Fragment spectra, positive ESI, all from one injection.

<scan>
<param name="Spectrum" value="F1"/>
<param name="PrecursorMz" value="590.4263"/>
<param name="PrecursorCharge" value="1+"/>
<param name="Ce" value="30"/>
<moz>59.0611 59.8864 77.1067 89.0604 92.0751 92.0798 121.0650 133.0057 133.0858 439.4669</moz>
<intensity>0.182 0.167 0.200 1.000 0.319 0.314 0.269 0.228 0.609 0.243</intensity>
<ion>"" "" "" "" "" "" "C8H9O+" "" "" ""</ion>
</scan>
[M+NH4]+ of C31H56O9; a weak lead is CCCCCCCCCc1ccc(OCCOCCOCCOCCOCCOCCOCCOCCO)cc1 or something close to it. Confidence 0.50. Elutes at 6.3 min.
Candidates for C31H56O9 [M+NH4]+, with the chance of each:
CCCCCCCCCc1ccc(OCCOCCOCCOCCOCCOCCOCCOCCO)cc1, p=34%
none of these, p=66%

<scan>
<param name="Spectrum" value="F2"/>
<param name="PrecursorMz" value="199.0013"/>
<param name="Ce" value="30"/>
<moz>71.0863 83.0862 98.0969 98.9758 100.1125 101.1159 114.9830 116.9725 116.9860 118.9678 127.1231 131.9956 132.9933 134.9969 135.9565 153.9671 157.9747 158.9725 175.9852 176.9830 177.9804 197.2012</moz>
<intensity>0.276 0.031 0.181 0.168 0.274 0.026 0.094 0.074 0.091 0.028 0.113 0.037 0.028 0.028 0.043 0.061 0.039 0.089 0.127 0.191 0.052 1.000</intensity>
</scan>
Not annotated. The spectrum may be mixed. Elutes at 6.3 min.

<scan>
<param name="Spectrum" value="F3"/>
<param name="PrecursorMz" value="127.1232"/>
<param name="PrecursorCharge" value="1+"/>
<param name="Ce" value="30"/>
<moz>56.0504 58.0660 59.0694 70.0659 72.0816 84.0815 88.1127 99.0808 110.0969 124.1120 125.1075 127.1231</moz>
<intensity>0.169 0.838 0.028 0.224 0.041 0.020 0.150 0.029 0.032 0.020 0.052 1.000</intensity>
<ion>"C3H6N+ loss of C4H9N" "C3H8N+ loss of C4H7N" "" "C4H8N+ loss of C3H7N" "C4H10N+ loss of C3H5N" "" "C5H14N+ loss of C2HN" "" "" "" "" "precursor"</ion>
</scan>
C7H15N2+; most likely C7H14N2 as [M+H]+. No structure assigned. Confidence 0.71. Elutes at 6.4 min.

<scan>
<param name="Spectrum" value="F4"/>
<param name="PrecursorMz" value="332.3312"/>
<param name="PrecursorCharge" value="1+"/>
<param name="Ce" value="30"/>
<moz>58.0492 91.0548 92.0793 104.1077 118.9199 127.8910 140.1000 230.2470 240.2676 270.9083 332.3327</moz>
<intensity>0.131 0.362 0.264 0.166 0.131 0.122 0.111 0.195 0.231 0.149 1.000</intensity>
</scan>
[M]+ of C23H42N; a weak lead is Benzyl-dimethyl-tetradecylammonium, CCCCCCCCCCCCCC[N+](C)(C)Cc1ccccc1 or something close to it. Elutes at 6.4 min.

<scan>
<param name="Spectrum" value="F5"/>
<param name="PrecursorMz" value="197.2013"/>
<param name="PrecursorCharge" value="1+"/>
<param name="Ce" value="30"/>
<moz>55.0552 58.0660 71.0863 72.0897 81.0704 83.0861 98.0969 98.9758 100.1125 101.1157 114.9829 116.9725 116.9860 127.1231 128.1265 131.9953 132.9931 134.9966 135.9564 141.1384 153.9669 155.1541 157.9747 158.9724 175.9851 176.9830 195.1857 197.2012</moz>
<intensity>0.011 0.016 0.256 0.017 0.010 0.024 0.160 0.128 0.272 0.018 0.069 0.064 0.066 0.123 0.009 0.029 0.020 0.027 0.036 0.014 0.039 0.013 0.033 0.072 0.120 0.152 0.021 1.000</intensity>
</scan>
Best ion formula, uncertain: C12H25N2+. The call may need more than this one scan. Elutes at 6.4 min.

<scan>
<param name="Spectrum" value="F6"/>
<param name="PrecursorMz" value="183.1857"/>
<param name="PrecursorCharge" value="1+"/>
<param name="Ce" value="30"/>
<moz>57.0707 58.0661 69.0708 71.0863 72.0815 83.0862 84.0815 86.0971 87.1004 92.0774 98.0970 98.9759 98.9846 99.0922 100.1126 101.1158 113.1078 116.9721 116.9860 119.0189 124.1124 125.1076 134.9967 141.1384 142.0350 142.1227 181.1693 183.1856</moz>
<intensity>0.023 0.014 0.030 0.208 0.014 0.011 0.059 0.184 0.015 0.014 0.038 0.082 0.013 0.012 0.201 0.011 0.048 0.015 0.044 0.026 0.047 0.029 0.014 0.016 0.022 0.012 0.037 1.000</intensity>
<ion>"C4H9+" "C3H8N+" "C5H9+" "C5H11+" "C4H10N+" "C6H11+" "C5H10N+ loss of C6H13N" "C5H12N+ loss of C6H11N" "" "" "C6H12N+ loss of C5H11N" "" "" "C5H11N2+ loss of C6H12" "C6H14N+ loss of C5H9N" "" "C6H13N2+ loss of C5H10" "" "" "" "C8H14N+ loss of C3H9N" "C7H13N2+ loss of C4H10" "" "C8H17N2+ loss of C3H6" "" "" "" "precursor"</ion>
</scan>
C11H23N2+; most likely C11H22N2 as [M+H]+. No structure assigned. Confidence 0.82. Elutes at 6.4 min.

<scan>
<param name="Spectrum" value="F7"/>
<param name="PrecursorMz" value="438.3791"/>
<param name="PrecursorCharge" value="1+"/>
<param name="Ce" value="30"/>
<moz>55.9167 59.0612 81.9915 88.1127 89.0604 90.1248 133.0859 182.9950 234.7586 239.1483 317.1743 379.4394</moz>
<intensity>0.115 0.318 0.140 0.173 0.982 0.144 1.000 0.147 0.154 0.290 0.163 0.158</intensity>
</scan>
C23H52NO6+; most likely C23H48O6 as [M+NH4]+. No structure assigned. Likely class: Organooxygen compounds. This scan alone may not settle the call. Confidence 0.86. Elutes at 6.4 min.
Candidates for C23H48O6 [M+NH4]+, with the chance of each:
2-[2-[2-[2-(2-tridecoxyethoxy)ethoxy]ethoxy]ethoxy]ethanol, CCCCCCCCCCCCCOCCOCCOCCOCCOCCO, p=12%
CCCCCCCCCCCC(C)OCCOCCOCCOCCOCCO (in silico), p=4%
none of these, p=84%

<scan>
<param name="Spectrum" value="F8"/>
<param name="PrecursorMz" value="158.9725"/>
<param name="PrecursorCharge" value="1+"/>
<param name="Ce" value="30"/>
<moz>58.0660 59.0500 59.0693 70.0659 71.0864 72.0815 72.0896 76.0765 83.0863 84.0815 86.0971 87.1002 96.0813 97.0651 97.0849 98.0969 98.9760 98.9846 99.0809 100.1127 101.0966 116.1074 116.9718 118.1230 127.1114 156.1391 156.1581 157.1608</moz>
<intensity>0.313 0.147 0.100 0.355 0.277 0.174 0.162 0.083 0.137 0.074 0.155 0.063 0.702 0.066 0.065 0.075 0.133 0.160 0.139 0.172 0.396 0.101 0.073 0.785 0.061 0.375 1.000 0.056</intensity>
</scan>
No confident match or formula. The spectrum may be mixed. Elutes at 6.4 min.

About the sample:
Source: Homo sapiens
Mass spectrometer: Thermo Q Exactive Orbitrap
Material: cultured cells
Genotype: IFITM3 overexpression
Strain: K562
Sample: group: K562 Oe-IFITM3; chromatography: Reversed phase; ACQUITY UPLC HSS T3 (150 x 2.1mm,1.8um)
Study: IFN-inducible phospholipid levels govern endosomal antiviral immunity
